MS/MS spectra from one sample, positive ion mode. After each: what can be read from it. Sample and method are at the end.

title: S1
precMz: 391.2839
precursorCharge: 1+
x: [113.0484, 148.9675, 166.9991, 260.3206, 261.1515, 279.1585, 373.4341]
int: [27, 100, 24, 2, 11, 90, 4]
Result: C24H39O4+; most likely C24H38O4 as [M+H]+. No structure assigned. Some main peaks are unassigned, so the spectrum may be mixed. Retention time: 45.1 min.

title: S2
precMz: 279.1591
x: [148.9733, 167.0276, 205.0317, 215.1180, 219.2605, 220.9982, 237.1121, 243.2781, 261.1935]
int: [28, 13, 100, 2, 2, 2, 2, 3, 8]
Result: Best ion formula, uncertain: C16H23O4+. This scan alone may not settle the call. Some main peaks are unassigned, so the spectrum may be mixed. Retention time: 45.2 min.

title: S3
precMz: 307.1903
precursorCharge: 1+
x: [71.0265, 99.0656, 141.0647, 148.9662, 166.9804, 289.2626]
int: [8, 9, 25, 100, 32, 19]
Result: The ion is C18H27O4+. This scan alone may not settle the call. Some main peaks are unassigned, so the spectrum may be mixed. Retention time: 45.3 min.

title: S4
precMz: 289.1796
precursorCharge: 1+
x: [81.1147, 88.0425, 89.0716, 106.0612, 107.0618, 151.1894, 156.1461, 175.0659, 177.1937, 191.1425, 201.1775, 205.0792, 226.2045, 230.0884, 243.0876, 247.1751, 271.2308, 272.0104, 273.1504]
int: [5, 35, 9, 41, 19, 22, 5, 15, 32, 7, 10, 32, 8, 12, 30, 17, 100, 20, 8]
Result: Best ion formula, uncertain: C18H25O3+. This ion alone may not settle the call. Some main peaks are unassigned, so the spectrum may be mixed. Retention time: 45.5 min.

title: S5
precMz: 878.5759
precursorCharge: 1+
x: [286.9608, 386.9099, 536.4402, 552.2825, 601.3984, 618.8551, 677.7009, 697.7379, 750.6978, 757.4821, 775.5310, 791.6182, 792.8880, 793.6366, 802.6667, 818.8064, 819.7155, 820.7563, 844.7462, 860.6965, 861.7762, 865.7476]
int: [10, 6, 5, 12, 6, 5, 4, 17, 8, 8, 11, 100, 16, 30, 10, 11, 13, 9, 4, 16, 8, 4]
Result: Best ion formula, uncertain: C45H85NO13P+. This ion alone may not settle the call. Retention time: 45.6 min.

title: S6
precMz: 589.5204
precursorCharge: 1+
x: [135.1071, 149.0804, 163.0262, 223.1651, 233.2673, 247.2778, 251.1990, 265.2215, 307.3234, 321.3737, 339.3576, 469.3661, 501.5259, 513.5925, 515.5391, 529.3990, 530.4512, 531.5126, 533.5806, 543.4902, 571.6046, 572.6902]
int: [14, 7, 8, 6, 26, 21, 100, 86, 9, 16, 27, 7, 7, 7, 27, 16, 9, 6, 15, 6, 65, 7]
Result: The ion is C38H69O4+. This scan alone may not settle the call. Some main peaks are unassigned, so the spectrum may be mixed. Retention time: 45.7 min.

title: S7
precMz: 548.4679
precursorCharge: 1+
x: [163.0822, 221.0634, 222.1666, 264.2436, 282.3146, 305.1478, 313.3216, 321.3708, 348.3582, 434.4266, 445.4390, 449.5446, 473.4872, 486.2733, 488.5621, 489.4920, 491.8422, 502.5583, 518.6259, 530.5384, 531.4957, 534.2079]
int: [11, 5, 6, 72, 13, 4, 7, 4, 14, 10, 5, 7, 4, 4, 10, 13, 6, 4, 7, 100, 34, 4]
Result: The ion is C34H62NO4+. This scan alone may not settle the call. Some main peaks are unassigned, so the spectrum may be mixed. Retention time: 45.8 min.

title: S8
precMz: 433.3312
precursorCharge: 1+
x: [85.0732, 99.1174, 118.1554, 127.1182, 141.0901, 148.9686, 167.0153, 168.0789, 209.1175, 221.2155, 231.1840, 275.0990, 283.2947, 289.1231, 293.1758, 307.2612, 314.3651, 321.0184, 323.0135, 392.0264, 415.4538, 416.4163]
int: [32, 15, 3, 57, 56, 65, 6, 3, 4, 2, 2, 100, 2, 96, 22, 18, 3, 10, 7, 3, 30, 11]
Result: Best ion formula, uncertain: C27H45O4+. Some main peaks are unassigned, so the spectrum may be mixed. Retention time: 45.8 min.

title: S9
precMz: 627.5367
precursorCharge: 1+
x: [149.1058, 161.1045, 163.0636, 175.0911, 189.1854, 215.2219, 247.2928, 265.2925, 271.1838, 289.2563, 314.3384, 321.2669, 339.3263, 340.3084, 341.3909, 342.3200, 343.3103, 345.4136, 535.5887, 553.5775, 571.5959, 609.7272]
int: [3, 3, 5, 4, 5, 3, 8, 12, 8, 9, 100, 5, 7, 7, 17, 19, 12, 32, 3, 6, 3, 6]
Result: Best ion formula, uncertain: C41H71O4+. This scan alone may not settle the call. Some main peaks are unassigned, so the spectrum may be mixed. Retention time: 46.1 min.

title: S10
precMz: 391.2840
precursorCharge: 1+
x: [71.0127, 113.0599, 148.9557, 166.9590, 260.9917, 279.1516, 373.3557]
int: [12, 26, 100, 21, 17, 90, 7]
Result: Best ion formula, uncertain: C24H39O4+. Some main peaks are unassigned, so the spectrum may be mixed. Retention time: 46.2 min.

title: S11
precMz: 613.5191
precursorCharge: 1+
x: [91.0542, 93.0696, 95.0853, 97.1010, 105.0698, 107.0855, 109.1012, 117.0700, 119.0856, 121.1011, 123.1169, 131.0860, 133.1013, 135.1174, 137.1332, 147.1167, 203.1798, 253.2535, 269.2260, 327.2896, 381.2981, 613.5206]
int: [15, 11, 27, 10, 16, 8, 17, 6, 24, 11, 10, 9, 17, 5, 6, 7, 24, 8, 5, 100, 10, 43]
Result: Best ion formula, uncertain: C40H69O4+. Retention time: 46.3 min.
Peaks:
  91.0542 C7H7+
  93.0696 C7H9+
  95.0853 C7H11+
  97.1010 C7H13+
  105.0698 C8H9+
  107.0855 C8H11+
  109.1012 C8H13+
  117.0700 C9H9+
  119.0856 C9H11+
  121.1011 C9H13+
  123.1169 C9H15+
  131.0860 C10H11+
  133.1013 C10H13+
  135.1174 C10H15+
  137.1332 C10H17+
  147.1167 C11H15+
  203.1798 C15H23+
  253.2535 C17H33O+
  269.2260 C20H29+
  327.2896 C20H39O3+
  613.5206 precursor

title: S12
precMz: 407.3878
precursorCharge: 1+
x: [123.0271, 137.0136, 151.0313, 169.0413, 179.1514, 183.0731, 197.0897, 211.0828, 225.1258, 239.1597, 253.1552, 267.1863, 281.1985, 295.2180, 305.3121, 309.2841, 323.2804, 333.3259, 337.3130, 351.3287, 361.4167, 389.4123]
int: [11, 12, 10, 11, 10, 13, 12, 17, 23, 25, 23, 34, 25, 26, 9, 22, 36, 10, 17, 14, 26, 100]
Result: The ion is C27H51O2+. This scan alone may not settle the call. Some main peaks are unassigned, so the spectrum may be mixed. Retention time: 46.5 min.

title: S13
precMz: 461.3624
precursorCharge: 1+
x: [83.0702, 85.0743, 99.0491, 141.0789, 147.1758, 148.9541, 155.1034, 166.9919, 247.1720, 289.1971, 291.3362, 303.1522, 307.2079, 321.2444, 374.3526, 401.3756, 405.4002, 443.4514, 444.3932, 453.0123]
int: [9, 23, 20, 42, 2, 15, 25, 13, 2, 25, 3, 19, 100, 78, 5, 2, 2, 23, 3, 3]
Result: Best ion formula, uncertain: C29H49O4+. Some main peaks are unassigned, so the spectrum may be mixed. Retention time: 46.5 min.

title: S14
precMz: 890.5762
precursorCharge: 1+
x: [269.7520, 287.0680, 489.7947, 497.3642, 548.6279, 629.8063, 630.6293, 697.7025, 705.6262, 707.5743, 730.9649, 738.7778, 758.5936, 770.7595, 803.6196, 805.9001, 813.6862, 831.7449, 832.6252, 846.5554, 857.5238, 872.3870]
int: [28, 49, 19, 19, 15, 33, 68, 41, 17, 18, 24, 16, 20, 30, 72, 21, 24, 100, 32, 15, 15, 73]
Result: Best ion formula, uncertain: C46H85NO13P+. This ion alone may not settle the call. Some main peaks are unassigned, so the spectrum may be mixed. Retention time: 46.6 min.

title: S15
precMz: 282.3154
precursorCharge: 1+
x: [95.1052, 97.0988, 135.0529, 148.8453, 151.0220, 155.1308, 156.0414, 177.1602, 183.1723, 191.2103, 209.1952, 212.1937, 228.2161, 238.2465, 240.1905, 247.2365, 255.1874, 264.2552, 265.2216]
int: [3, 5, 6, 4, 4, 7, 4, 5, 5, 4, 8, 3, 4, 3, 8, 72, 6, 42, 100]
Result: Best ion formula, uncertain: C19H40N+. This scan alone may not settle the call. Some main peaks are unassigned, so the spectrum may be mixed. Retention time: 46.6 min.

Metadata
Source: Homo sapiens
Acquired on: LTQ Orbitrap Velos
Preparation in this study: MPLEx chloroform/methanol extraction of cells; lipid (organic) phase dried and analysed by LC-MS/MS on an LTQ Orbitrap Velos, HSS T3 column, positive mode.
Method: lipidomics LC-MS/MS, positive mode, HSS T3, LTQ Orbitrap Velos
Treatment: icMERS-CoV infection
Time: 36 h
Material: primary lung fibroblasts
Study: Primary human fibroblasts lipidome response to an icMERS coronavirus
